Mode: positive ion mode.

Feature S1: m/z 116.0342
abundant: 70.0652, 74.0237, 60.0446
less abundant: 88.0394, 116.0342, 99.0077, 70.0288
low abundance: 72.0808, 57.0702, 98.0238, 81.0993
Composition C4H6NO3+; not identified further. Eluted at 521 s.

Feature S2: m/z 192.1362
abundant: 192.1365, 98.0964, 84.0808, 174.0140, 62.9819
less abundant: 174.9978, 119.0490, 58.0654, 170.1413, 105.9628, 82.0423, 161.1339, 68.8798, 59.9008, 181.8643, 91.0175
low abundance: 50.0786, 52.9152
Low-mass fragments fit 98.0964 C6H12N+, 84.0808 C5H10N+, 58.0654 C3H8N+. Possible markers: 84.0808 (lysine or pipecolate immonium). No formula scored well. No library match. Eluted at 530 s.

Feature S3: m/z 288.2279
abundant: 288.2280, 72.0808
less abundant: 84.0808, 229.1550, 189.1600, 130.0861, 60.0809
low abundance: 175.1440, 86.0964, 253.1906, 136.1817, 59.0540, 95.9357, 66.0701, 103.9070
Tentative composition C14H30N3O3+. (p = 0.50). Eluted at 536 s.
Peak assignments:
60.0809 = C3H10N+
72.0808 = C4H10N+
84.0808 = C5H10N+
86.0964 = C5H12N+
130.0861 = C6H12NO2+ (loss of C8H18N2O)
175.1440 = C8H19N2O2+ (loss of C6H11NO)
189.1600 = C9H21N2O2+ (loss of C5H9NO)
229.1550 = C11H21N2O3+ (loss of C3H9N)
253.1906 = C14H25N2O2+ (loss of H2O + NH3)
288.2280 = C14H30N3O3+ precursor

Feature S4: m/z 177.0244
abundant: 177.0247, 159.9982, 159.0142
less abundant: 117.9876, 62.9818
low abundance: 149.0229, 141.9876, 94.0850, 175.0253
Mass differences fit NH3 to 159.9982, H2O to 159.0142. Ranked ion formulas (unconfirmed): C4H6FN4OS+ (score 0.71, explains 12%). The first would be C4H5FN4OS as [M+H]+. Assuming C4H6FN4OS+: main product ions: 159.9982 C4H3FN3OS+, 159.0142 C4H4FN4S+, 141.9876 C4HFN3S+. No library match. Eluted at 520 s.

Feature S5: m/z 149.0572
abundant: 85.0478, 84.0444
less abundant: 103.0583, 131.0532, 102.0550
Low-mass fragments fit 102.0550 C4H8NO2+, 84.0444 C4H6NO+. Possible markers: 84.0444 (glutamate or glutamine fragment). No formula scored well. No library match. Eluted at 520 s.

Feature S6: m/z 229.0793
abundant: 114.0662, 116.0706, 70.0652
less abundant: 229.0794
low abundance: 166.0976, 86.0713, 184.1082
Low-mass fragments fit 116.0706 C5H10NO2+, 70.0652 C4H8N+. Possible markers: 70.0652 (proline immonium). No formula scored well. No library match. Eluted at 526 s.

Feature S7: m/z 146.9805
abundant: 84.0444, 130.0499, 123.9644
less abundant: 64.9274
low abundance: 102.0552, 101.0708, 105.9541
Likely inorganic or metal-containing ion. This scan alone may not settle the call. (p = 0.76). Eluted at 522 s.

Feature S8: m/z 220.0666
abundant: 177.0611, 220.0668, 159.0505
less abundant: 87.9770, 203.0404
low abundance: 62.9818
Mass differences fit NH3 to 203.0404, HNCO to 177.0611. No formula scored well. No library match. Eluted at 525 s.

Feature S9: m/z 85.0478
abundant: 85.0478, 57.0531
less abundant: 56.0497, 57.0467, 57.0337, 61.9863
Mass differences fit CO to 57.0531. No formula scored well. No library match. Eluted at 521 s.

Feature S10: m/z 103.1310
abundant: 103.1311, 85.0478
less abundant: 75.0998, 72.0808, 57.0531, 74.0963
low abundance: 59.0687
Composition C6H16N+; not identified further. The selected precursor is its M+1 isotope peak. Eluted at 519 s.

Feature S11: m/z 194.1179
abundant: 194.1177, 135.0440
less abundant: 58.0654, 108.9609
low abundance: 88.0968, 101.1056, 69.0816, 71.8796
C11H16NO2+; most likely C11H15NO2 as [M+H]+. No structure assigned. (p = 0.74). Eluted at 525 s.
Chance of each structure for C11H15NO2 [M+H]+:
1,3-Benzodioxolylbutanamine, CCC(N)Cc1ccc2c(c1)OCO2, p=12%
none of these, p=88%
Peak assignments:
58.0654 = C3H8N+ (loss of C8H8O2)
135.0440 = C8H7O2+ (loss of C3H9N)
194.1177 = C11H16NO2+ precursor

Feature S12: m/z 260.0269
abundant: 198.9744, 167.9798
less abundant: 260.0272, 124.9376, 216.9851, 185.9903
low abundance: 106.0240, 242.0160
Likely inorganic or metal-containing ion. (p = 0.80). Eluted at 528 s.

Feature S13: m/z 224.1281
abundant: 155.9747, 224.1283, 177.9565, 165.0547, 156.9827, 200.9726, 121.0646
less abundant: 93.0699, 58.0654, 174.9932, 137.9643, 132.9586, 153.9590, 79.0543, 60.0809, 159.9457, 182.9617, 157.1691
Tentative composition C12H18NO3+. Some main peaks are unassigned, so the spectrum may be mixed. Eluted at 533 s.

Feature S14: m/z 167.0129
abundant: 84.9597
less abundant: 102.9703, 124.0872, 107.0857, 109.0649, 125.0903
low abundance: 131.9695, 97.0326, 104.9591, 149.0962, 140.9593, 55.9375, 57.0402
Probably not a sample metabolite as such: calcium adduct ion, CaC5H7N2O2+. (p = 0.54). Eluted at 535 s.

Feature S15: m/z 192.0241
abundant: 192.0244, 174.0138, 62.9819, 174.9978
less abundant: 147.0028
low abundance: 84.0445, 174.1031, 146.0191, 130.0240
Mass differences fit NH3 to 174.9978, H2O to 174.0138, CH3NO to 147.0028, C5H7NO3 to 62.9819. No formula scored well. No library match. Eluted at 519 s.

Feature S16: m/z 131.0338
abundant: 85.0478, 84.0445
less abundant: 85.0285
C5H7O4+; most likely C5H6O4 as [M+H]+. No structure assigned. Some main peaks are unassigned, so the spectrum may be mixed. Eluted at 520 s.

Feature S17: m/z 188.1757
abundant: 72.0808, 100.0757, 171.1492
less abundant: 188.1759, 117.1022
[M+H]+ of C9H21N3O, probably N1-Acetylspermidine, CC(=O)NCCCNCCCCN. Class: Carboximidic acids and derivatives. (p = 0.71). Eluted at 524 s.
Chance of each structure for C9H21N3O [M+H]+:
N1-Acetylspermidine, CC(=O)NCCCNCCCCN, p=71%
none of these, p=29%
Peak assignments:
72.0808 = C4H10N+ (loss of C5H12N2O)
100.0757 = C5H10NO+ (loss of C4H12N2)
117.1022 = C5H13N2O+ (loss of C4H9N)
171.1492 = C9H19N2O+ (loss of NH3)
188.1759 = C9H22N3O+ precursor

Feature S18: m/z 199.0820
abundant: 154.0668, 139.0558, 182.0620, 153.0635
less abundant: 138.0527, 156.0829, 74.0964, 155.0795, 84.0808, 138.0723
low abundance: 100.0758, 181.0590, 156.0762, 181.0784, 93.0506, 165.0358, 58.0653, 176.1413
No formula scored well. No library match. Eluted at 526 s.

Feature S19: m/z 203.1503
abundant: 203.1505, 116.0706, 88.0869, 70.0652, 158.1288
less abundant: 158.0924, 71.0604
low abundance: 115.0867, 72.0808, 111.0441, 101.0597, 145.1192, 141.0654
Tentatively Symmetric dimethylarginine, CN=C(NC)NCCCC(N)C(=O)O (C8H18N4O2, [M+H]+). Class: Carboxylic acids and derivatives. (p = 0.53). Eluted at 531 s.
Chance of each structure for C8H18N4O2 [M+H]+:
Symmetric dimethylarginine, CN=C(NC)NCCCC(N)C(=O)O, p=53%
N,N-dimethylarginine, [H]N=C(NCCCC(N)C(=O)O)N(C)C, p=12%
none of these, p=35%
Peak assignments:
70.0652 = C4H8N+ (loss of C4H11N3O2)
71.0604 = C3H7N2+ (loss of C5H12N2O2)
72.0808 = C4H10N+ (loss of C4H9N3O2)
88.0869 = C3H10N3+ (loss of C5H9NO2)
101.0597 = C5H9O2+ (loss of C3H10N4)
111.0441 = C6H7O2+ (loss of C2H12N4)
115.0867 = C5H11N2O+ (loss of C3H8N2O)
116.0706 = C5H10NO2+ (loss of C3H9N3)
158.0924 = C6H12N3O2+ (loss of C2H7N)
158.1288 = C7H16N3O+ (loss of CH3NO)
203.1505 = C8H19N4O2+ precursor

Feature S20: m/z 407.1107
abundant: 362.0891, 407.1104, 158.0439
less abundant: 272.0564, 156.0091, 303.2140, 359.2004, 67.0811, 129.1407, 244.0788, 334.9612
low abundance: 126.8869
[M+Na]+ of C14H20N6O5S, probably S-adenosylhomocysteine, Nc1ncnc2c1ncn2C1OC(CSCCC(N)C(=O)O)C(O)C1O. Class: 5'-deoxyribonucleosides. (p = 0.83). Eluted at 523 s.
Chance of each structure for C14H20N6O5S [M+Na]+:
S-adenosylhomocysteine, Nc1ncnc2c1ncn2C1OC(CSCCC(N)C(=O)O)C(O)C1O, p=83%
Nc1ccnc2c1nnn2C1OC(CSCCC(N)C(=O)O)C(O)C1O, p=5%
none of these, p=12%
Peak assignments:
156.0091 = C4H7NNaO2S+
272.0564 = C9H15NNaO5S+ (loss of C5H5N5)
362.0891 = C13H17N5NaO4S+ (loss of CH3NO)
407.1104 = C14H20N6NaO5S+ precursor

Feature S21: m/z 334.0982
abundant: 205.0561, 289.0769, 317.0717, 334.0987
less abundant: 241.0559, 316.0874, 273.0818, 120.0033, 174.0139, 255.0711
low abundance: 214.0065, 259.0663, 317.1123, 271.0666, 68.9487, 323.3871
Mass differences fit NH3 to 317.0717, H2O to 316.0874, CH3NO to 289.0769, C5H7NO3 to 205.0561. Ranked ion formulas (unconfirmed): C17H17N3NaOS+ (score 0.24, explains 78%). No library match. Eluted at 532 s.

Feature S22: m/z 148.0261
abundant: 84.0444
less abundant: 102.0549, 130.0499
Low-mass fragments fit 84.0444 C4H6NO+. Possible markers: 84.0444 (glutamate or glutamine fragment). No formula scored well. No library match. Eluted at 520 s.

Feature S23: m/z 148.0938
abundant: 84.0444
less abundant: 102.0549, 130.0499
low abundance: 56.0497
Low-mass fragments fit 102.0549 C4H8NO2+. No formula scored well. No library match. Eluted at 520 s.

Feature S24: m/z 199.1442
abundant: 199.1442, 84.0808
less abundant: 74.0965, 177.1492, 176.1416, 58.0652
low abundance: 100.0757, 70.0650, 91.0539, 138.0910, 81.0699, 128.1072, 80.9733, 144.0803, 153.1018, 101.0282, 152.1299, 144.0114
Tentative composition C10H19N2O2+. (p = 0.79). Eluted at 529 s.
Peak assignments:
58.0652 = C3H8N+ (loss of C7H11NO2)
70.0650 = C4H8N+ (loss of C6H11NO2)
74.0965 = C4H12N+ (loss of C6H7NO2)
81.0699 = C6H9+ (loss of C4H10N2O2)
84.0808 = C5H10N+ (loss of C5H9NO2)
91.0539 = C7H7+ (loss of C3H12N2O2)
100.0757 = C5H10NO+ (loss of C5H9NO)
128.1072 = C7H14NO+ (loss of C3H5NO)
138.0910 = C8H12NO+ (loss of C2H7NO)
153.1018 = C8H13N2O+ (loss of C2H6O)
199.1442 = C10H19N2O2+ precursor

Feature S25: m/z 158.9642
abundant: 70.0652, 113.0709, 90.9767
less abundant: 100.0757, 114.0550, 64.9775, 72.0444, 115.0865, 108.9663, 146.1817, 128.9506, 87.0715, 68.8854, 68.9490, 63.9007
No formula scored well. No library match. Eluted at 529 s.

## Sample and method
Sample origin: Komagataella phaffii
Mass spectrometer: Q Exactive HF
Preparation in this study: HILIC separation on ACQUITY UPLC BEH Amide column (2.1 x 150 mm, 1.7 um), 10 mM ammonium formate with 0.125% formic acid, water/acetonitrile gradient; Q Exactive HF data-dependent MS/MS, positive mode.
Method: HILIC BEH Amide, positive mode, Q Exactive HF, ddMS2
Study: Komagataella phaffii metabolites BEH Amide 10mM HCOONH4 17min
Repository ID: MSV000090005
